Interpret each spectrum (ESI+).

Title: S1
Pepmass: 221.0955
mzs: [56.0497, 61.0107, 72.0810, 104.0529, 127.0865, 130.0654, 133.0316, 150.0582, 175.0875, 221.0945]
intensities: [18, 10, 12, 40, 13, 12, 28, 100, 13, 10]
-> [M+H]+ of C8H16N2O3S; a weak lead is Alanyl-methionine, CSCCC(NC(=O)C(C)N)C(=O)O or something close to it. Likely class: Carboxylic acids and derivatives. Estimated probability 0.67. RT 1.2 min.
Chance of each structure for C8H16N2O3S [M+H]+: 67% Alanyl-methionine, CSCCC(NC(=O)C(C)N)C(=O)O; 33% other
Fragment ions: m/z 221.0945 C8H17N2O3S+ (precursor); m/z 150.0582 C5H12NO2S+ loss of C3H5NO; m/z 133.0316 C5H9O2S+ loss of C3H8N2O; m/z 127.0865 C6H11N2O+ loss of C2H6O2S; m/z 104.0529 C4H10NS+; m/z 72.0810 C4H10N+; m/z 61.0107 C2H5S+; m/z 56.0497 C3H6N+

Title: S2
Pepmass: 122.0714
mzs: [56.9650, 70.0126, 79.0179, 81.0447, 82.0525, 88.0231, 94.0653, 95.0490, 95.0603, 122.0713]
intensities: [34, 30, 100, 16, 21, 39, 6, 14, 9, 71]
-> Likely formula C6H7N3 ([M+H]+, ion C6H8N3+). A better scan would help confirm this. Estimated probability 0.83. RT 1.0 min.
Fragment ions: m/z 122.0713 C6H8N3+ (precursor); m/z 95.0603 C5H7N2+ loss of HCN; m/z 81.0447 C4H5N2+ loss of C2H3N

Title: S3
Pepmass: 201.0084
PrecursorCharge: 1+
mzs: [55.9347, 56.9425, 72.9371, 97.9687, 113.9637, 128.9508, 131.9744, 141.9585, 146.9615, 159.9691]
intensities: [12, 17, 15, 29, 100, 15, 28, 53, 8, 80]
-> Reads as inorganic or metal-containing ion. Estimated probability 0.80. RT 1.6 min.

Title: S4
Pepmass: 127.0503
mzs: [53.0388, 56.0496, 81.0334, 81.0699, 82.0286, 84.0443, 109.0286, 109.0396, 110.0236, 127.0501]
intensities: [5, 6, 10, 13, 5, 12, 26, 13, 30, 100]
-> Likely Thymine, Cc1cnc(O)nc1O (C5H6N2O2, [M+H]+). Likely class: Diazines. Estimated probability 0.87. RT 1.7 min.
Chance of each structure for C5H6N2O2 [M+H]+: 87% Thymine, Cc1cnc(O)nc1O; 13% other
Fragment ions: m/z 127.0501 C5H7N2O2+ (precursor); m/z 110.0236 C5H4NO2+ loss of NH3; m/z 109.0396 C5H5N2O+ loss of H2O; m/z 84.0443 C4H6NO+ loss of HNCO; m/z 82.0286 C4H4NO+ loss of CH3NO; m/z 56.0496 C3H6N+ loss of C2HNO2; m/z 53.0388 C4H5+ loss of CH2N2O2

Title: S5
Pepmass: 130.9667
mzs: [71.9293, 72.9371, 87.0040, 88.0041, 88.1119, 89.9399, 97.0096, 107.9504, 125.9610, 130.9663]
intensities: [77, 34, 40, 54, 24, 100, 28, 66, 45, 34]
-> Reads as iron adduct ion (FeC2H5NO2+). Estimated probability 0.97. RT 1.3 min.

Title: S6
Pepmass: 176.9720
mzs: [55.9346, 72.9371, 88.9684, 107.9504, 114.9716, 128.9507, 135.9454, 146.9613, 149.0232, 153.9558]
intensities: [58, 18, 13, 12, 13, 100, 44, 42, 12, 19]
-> Reads as inorganic or metal-containing ion. Estimated probability 0.80. RT 1.6 min.

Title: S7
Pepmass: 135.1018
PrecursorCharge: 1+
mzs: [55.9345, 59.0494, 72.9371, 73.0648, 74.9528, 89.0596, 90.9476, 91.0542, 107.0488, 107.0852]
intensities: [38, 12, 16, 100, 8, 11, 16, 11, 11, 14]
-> [M+H]+ of C6H14O3; best candidate, uncertain: 2-(2-Ethoxyethoxy)ethanol, CCOCCOCCO. Likely class: Organooxygen compounds. Estimated probability 0.69. RT 1.3 min.
Chance of each structure for C6H14O3 [M+H]+: 69% 2-(2-Ethoxyethoxy)ethanol, CCOCCOCCO; 31% other
Fragment ions: m/z 89.0596 C4H9O2+ loss of C2H6O; m/z 73.0648 C4H9O+ loss of C2H6O2; m/z 59.0494 C3H7O+ loss of C3H8O2

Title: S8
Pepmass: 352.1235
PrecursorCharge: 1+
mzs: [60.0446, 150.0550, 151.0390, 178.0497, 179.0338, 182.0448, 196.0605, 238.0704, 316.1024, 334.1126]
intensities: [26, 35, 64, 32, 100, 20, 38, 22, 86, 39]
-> [M+H]+ of C13H21NO10; a weak lead is N-Acetyl-9-O-acetylneuraminic acid, CC(=O)NC1C(O)CC(O)(C(=O)O)OC1C(O)C(O)COC(C)=O or something close to it. Likely class: Organooxygen compounds. Estimated probability 0.51. RT 1.1 min.
Chance of each structure for C13H21NO10 [M+H]+: 38% N-Acetyl-9-O-acetylneuraminic acid, CC(=O)NC1C(O)CC(O)(C(=O)O)OC1C(O)C(O)COC(C)=O; 7% 7-O-Acetyl-N-acetylneuraminic acid, CC(=O)NC1C(O)CC(O)(C(=O)O)OC1C(OC(C)=O)C(O)CO; 4% CC(=O)OCC(O)C(O)C1OC(O)(C(=O)O)CC(O)(C(C)=O)C1N; 4% CC(=O)NC1C(OC(C)=O)CC(O)(C(=O)O)OC1C(O)C(O)CO; 47% other
Fragment ions: m/z 334.1126 C13H20NO9+ loss of H2O; m/z 316.1024 C13H18NO8+ loss of 2 H2O; m/z 182.0448 C8H8NO4+; m/z 179.0338 C9H7O4+; m/z 178.0497 C9H8NO3+; m/z 151.0390 C8H7O3+; m/z 150.0550 C8H8NO2+; m/z 60.0446 C2H6NO+

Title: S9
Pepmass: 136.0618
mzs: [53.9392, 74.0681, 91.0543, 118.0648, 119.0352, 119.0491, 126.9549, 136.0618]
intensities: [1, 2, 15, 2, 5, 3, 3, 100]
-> Ion formula C5H6N5+; adduct and structure open. RT 1.1 min.

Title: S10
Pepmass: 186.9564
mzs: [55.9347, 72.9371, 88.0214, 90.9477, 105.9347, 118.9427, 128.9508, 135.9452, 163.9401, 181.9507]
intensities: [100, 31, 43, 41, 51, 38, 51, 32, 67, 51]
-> Reads as inorganic or metal-containing ion. Estimated probability 0.80. RT 1.6 min.

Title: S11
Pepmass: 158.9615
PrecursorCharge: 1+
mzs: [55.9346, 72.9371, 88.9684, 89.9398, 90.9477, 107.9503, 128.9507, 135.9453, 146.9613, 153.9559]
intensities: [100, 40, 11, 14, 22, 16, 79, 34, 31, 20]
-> Reads as inorganic or metal-containing ion. Estimated probability 0.80. RT 1.6 min.

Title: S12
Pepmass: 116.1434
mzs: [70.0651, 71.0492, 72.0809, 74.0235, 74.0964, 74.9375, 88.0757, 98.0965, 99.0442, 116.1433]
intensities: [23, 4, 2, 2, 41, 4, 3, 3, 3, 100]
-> Likely formula C7H17N ([M+H]+, ion C7H18N+). Likely class: Organonitrogen compounds. A better scan would help confirm this. Estimated probability 0.90. RT 1.7 min.
Chance of each structure for C7H17N [M+H]+: 8% N,N-diethylpropan-2-amine, CCN(CC)C(C)C; 7% N-methyl-N-propan-2-ylpropan-2-amine, CC(C)N(C)C(C)C; 5% CCCN(CC)CC; 3% methanidyl(dipropyl)azanium, [CH2-][NH+](CCC)CCC; 77% other
Fragment ions: m/z 116.1433 C7H18N+ (precursor); m/z 74.0964 C4H12N+ loss of C3H6; m/z 72.0809 C4H10N+ loss of C3H8

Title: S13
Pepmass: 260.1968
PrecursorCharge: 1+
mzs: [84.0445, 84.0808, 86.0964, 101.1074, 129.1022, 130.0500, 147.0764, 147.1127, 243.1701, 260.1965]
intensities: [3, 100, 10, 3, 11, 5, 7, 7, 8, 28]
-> [M+H]+ of C12H25N3O3; a weak lead is H-Lys-Leu-OH, CC(C)CC(NC(=O)C(N)CCCCN)C(=O)O or something close to it. Likely class: Carboxylic acids and derivatives. Estimated probability 0.57. RT 1.1 min.
Chance of each structure for C12H25N3O3 [M+H]+: 57% H-Lys-Leu-OH, CC(C)CC(NC(=O)C(N)CCCCN)C(=O)O; 4% Lysyl-Isoleucine, CCC(C)C(NC(=O)C(N)CCCCN)C(=O)O; 39% other
Fragment ions: m/z 260.1965 C12H26N3O3+ (precursor); m/z 243.1701 C12H23N2O3+ loss of NH3; m/z 147.1127 C6H15N2O2+; m/z 147.0764 C5H11N2O3+; m/z 130.0500 C5H8NO3+; m/z 129.1022 C6H13N2O+; m/z 86.0964 C5H12N+; m/z 84.0808 C5H10N+

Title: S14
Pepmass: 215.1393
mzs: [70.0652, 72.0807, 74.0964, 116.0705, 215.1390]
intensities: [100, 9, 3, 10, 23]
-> Likely formula C10H18N2O3 ([M+H]+, ion C10H19N2O3+). Likely class: Carboxylic acids and derivatives. Estimated probability 0.99. RT 1.2 min.
Chance of each structure for C10H18N2O3 [M+H]+: 11% H-Pro-Val-OH, CC(C)C(NC(=O)C1CCCN1)C(=O)O; 89% other
Fragment ions: m/z 215.1390 C10H19N2O3+ (precursor); m/z 116.0705 C5H10NO2+ loss of C5H9NO; m/z 72.0807 C4H10N+; m/z 70.0652 C4H8N+

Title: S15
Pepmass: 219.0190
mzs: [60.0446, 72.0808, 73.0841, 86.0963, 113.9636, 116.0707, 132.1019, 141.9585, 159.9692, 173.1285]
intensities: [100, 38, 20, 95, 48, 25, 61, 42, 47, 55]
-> Reads as inorganic or metal-containing ion. A better scan would help confirm this. Estimated probability 0.74. RT 1.6 min.

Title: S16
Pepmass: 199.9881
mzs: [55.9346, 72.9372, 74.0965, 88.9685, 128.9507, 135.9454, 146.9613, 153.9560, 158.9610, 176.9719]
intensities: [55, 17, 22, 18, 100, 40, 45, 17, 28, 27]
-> Reads as inorganic or metal-containing ion. Estimated probability 0.80. RT 1.2 min.

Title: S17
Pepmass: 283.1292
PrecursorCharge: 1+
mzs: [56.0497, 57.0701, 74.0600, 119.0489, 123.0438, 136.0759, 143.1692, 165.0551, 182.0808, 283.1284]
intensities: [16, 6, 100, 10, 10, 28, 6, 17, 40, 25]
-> Likely Thr-Tyr, CC(O)C(N)C(=O)NC(Cc1ccc(O)cc1)C(=O)O or a close isomer (C13H18N2O5, [M+H]+). Likely class: Carboxylic acids and derivatives. Estimated probability 0.75. RT 1.3 min.
Chance of each structure for C13H18N2O5 [M+H]+: 75% Thr-Tyr, CC(O)C(N)C(=O)NC(Cc1ccc(O)cc1)C(=O)O; 25% other
Fragment ions: m/z 283.1284 C13H19N2O5+ (precursor); m/z 182.0808 C9H12NO3+; m/z 165.0551 C9H9O3+; m/z 136.0759 C8H10NO+; m/z 123.0438 C7H7O2+; m/z 119.0489 C8H7O+; m/z 74.0600 C3H8NO+; m/z 57.0701 C4H9+; m/z 56.0497 C3H6N+

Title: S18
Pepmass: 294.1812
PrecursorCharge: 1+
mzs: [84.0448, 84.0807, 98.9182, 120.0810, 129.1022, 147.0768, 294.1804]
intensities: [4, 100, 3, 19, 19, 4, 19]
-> Likely Lysylphenylalanine, NCCCCC(N)C(=O)NC(Cc1ccccc1)C(=O)O or a close isomer (C15H23N3O3, [M+H]+). Likely class: Carboxylic acids and derivatives. Estimated probability 0.75. RT 1.5 min.
Chance of each structure for C15H23N3O3 [M+H]+: 75% Lysylphenylalanine, NCCCCC(N)C(=O)NC(Cc1ccccc1)C(=O)O; 25% other
Fragment ions: m/z 294.1804 C15H24N3O3+ (precursor); m/z 147.0768 C5H11N2O3+; m/z 129.1022 C6H13N2O+; m/z 120.0810 C8H10N+; m/z 84.0807 C5H10N+; m/z 84.0448 C4H6NO+

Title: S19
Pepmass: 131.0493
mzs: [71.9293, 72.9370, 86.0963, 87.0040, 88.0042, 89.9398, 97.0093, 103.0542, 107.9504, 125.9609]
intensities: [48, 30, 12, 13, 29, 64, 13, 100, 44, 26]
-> Precursor loses CO to 103.0542. RT 1.7 min.

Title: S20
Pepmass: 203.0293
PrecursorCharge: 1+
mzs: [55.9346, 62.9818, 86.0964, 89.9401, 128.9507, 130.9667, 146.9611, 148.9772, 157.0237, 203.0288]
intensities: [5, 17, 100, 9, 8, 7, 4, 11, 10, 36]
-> Precursor loses CH2O2 to 157.0237. RT 1.4 min.

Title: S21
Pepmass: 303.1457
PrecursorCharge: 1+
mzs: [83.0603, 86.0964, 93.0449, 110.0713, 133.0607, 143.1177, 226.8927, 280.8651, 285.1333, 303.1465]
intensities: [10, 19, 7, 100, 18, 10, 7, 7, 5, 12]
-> Likely formula C15H18N4O3 ([M+H]+, ion C15H19N4O3+). A better scan would help confirm this. Estimated probability 0.73. RT 1.3 min.
Chance of each structure for C15H18N4O3 [M+H]+: 13% Histidinyl-Phenylalanine, NC(Cc1cnc[nH]1)C(=O)NC(Cc1ccccc1)C(=O)O; 3% Phe-his, NC(Cc1ccccc1)C(=O)NC(Cc1cnc[nH]1)C(=O)O; 84% other
Fragment ions: m/z 303.1465 C15H19N4O3+ (precursor); m/z 143.1177 C7H15N2O+; m/z 133.0607 C4H9N2O3+; m/z 110.0713 C5H8N3+; m/z 93.0449 C5H5N2+; m/z 86.0964 C5H12N+; m/z 83.0603 C4H7N2+

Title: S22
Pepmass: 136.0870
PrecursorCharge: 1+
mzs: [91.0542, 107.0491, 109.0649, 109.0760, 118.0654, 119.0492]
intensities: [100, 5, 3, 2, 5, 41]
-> Ion formula C7H10N3+; adduct and structure open. A better scan would help confirm this. RT 1.0 min.

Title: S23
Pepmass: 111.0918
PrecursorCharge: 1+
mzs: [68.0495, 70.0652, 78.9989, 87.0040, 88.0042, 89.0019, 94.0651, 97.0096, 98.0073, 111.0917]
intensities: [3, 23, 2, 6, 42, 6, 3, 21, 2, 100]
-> Ion formula C6H11N2+; adduct and structure open. RT 1.0 min.

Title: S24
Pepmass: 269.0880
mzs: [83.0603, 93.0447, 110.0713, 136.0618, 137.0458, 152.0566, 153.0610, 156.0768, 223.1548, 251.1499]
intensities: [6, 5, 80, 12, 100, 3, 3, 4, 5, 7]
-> Likely Inosine, O=c1nc[nH]c2c1ncn2C1OC(CO)C(O)C1O (C10H12N4O5, [M+H]+). Likely class: Purine nucleosides. Estimated probability 0.85. RT 1.1 min.
Chance of each structure for C10H12N4O5 [M+H]+: 85% Inosine, O=c1nc[nH]c2c1ncn2C1OC(CO)C(O)C1O; 7% Allopurinol riboside, OCC1OC(n2ncc3c(O)ncnc32)C(O)C1O; 8% other
Fragment ions: m/z 136.0618 C4H10NO4+; m/z 110.0713 C5H8N3+; m/z 93.0447 C5H5N2+; m/z 83.0603 C4H7N2+

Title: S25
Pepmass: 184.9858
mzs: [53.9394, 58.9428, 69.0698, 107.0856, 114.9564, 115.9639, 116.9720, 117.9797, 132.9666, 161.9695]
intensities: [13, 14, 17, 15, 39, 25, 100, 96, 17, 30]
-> Reads as inorganic or metal-containing ion. Estimated probability 0.80. RT 1.5 min.

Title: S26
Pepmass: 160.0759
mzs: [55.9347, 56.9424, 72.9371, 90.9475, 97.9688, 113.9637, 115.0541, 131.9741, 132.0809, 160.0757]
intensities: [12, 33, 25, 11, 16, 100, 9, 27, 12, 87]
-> Ion formula C10H10NO+; adduct and structure open. Some main peaks are unassigned, so the spectrum may be mixed. RT 1.2 min.

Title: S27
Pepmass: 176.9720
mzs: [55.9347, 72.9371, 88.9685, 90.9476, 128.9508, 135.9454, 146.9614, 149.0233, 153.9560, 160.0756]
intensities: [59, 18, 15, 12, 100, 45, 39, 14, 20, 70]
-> Reads as inorganic or metal-containing ion. Estimated probability 0.80. RT 1.2 min.

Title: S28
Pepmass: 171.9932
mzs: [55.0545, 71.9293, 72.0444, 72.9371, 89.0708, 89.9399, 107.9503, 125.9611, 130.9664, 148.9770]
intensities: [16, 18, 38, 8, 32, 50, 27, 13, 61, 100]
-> Reads as inorganic or metal-containing ion. Estimated probability 0.80. RT 1.4 min.

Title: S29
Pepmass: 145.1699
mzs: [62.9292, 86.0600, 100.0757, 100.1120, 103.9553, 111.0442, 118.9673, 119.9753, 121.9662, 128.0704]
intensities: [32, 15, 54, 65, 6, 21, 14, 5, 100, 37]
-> Tentative composition C8H21N2+. Some main peaks are unassigned, so the spectrum may be mixed. RT 1.1 min.

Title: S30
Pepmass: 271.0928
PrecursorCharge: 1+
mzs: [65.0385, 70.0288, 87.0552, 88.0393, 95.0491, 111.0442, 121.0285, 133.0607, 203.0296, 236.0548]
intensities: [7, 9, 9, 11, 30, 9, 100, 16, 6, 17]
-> Likely formula C11H14N2O6 ([M+H]+, ion C11H15N2O6+). Likely class: Carboxylic acids and derivatives. Estimated probability 0.72. RT 1.4 min.
Fragment ions: m/z 236.0548 C11H10NO5+ loss of H2O + NH3; m/z 203.0296 C6H7N2O6+ loss of C5H8; m/z 133.0607 C4H9N2O3+; m/z 121.0285 C7H5O2+; m/z 111.0442 C6H7O2+; m/z 95.0491 C6H7O+; m/z 88.0393 C3H6NO2+; m/z 87.0552 C3H7N2O+; m/z 70.0288 C3H4NO+; m/z 65.0385 C5H5+

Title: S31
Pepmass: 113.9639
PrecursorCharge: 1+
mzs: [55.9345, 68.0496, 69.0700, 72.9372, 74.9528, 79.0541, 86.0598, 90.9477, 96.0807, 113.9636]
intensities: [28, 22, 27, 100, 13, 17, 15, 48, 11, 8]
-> Reads as iron adduct ion (FeC2H4NO+). Estimated probability 0.97. RT 1.5 min.

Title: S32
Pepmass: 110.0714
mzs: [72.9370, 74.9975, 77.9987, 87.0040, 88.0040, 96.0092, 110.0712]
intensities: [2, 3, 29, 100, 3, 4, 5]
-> Ion formula C5H8N3+; adduct and structure open. A better scan would help confirm this. Some main peaks are unassigned, so the spectrum may be mixed. RT 1.0 min.

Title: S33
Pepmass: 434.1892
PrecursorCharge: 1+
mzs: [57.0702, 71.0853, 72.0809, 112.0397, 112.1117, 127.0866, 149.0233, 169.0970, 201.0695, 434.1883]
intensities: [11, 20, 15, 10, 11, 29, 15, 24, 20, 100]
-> Tentative composition C17H32N5O4S2+. Estimated probability 0.64. RT 1.4 min.
Fragment ions: m/z 434.1883 C17H32N5O4S2+ (precursor); m/z 149.0233 C8H5O3+; m/z 127.0866 C6H11N2O+; m/z 112.1117 C7H14N+; m/z 112.0397 C5H6NO2+; m/z 72.0809 C4H10N+; m/z 71.0853 C5H11+; m/z 57.0702 C4H9+

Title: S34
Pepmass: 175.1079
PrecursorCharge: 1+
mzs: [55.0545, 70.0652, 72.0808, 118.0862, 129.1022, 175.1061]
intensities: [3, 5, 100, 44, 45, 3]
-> Likely Gly-Val, CC(C)C(NC(=O)CN)C(=O)O or a close isomer (C7H14N2O3, [M+H]+). Likely class: Carboxylic acids and derivatives. Estimated probability 0.81. RT 1.2 min.
Chance of each structure for C7H14N2O3 [M+H]+: 81% Gly-Val, CC(C)C(NC(=O)CN)C(=O)O; 19% other
Fragment ions: m/z 129.1022 C6H13N2O+ loss of CH2O2; m/z 118.0862 C5H12NO2+ loss of C2H3NO; m/z 72.0808 C4H10N+; m/z 70.0652 C4H8N+

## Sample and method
Species: Mus musculus
Acquired on: Q Exactive
Project: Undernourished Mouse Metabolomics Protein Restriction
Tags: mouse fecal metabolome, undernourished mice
